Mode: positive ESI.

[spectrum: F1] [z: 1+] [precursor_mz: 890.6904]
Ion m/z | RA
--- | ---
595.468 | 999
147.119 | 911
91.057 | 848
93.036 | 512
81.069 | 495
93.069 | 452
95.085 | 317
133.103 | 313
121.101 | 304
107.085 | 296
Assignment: Fragments with one fitting formula: 121.101 C9H13+, 107.085 C8H11+, 95.085 C7H11+, 93.069 C7H9+, 81.069 C6H9+. No formula scored well. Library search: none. RT = 5.9 min

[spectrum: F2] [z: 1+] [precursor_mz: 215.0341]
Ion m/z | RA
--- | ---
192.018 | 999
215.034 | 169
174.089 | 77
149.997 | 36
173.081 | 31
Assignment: Probably not a sample metabolite as such: iron adduct ion, FeC6H13N3O2+. (p = 0.63). RT = 5.9 min

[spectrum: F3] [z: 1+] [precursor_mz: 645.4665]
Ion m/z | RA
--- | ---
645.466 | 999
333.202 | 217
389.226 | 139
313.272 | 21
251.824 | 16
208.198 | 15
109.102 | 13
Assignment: Best ion formula, uncertain: C37H66NaO7+. (p = 0.56). RT = 6.0 min.
Assigned peaks: 645.466 C37H66NaO7+ (precursor); 333.202 C18H30NaO4+; 313.272 C19H37O3+

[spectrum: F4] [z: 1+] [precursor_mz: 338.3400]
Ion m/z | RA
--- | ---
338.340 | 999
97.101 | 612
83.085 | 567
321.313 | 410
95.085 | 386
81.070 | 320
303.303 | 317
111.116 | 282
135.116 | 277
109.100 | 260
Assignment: Ion C22H44NO+, likely [M+H]+ of C22H43NO; structure open. Class: Fatty Acyls. (p = 0.98). RT = 6.1 min.
Assigned peaks: 338.340 C22H44NO+ (precursor); 321.313 C22H41O+ loss of NH3; 303.303 C22H39+ loss of H2O + NH3; 135.116 C10H15+; 111.116 C8H15+; 109.100 C8H13+; 97.101 C7H13+; 95.085 C7H11+; 83.085 C6H11+; 81.070 C6H9+

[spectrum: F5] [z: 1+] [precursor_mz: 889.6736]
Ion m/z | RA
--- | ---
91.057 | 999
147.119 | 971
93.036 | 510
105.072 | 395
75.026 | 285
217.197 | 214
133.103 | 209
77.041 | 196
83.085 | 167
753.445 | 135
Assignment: Fragments with one fitting formula: 83.085 C6H11+. No formula scored well. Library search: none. RT = 6.2 min

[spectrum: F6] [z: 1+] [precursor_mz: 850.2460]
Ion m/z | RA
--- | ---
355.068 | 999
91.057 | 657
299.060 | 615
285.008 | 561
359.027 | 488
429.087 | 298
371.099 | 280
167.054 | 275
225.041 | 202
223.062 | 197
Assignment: Reads as siloxane background ion. (p = 0.95). RT = 6.2 min

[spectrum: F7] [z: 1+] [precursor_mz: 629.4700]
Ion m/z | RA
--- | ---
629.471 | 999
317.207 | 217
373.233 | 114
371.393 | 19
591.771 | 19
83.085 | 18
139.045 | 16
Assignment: Ion C37H66NaO6+, likely [M+Na]+ of C37H66O6; structure open. Class: Glycerolipids. (p = 0.95). RT = 6.3 min.
Assigned peaks: 629.471 C37H66NaO6+ (precursor); 373.233 C21H34NaO4+; 317.207 C18H30NaO3+; 83.085 C6H11+

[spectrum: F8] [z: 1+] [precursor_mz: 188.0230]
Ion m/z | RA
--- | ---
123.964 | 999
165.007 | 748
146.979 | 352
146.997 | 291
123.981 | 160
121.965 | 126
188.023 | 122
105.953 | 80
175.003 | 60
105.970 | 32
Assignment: Probably not a sample metabolite as such: iron adduct ion, FeC5H12N2O2+. (p = 0.81). RT = 6.3 min

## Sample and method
Species: Cucumis melo
MS platform: Q Exactive
Material: seed radicle
Treatment: TasA
Study: Bacterized roots 3 (missing samples)
Keywords: roots, non-targeted metabolomics, roote-microbe-interaction
MassIVE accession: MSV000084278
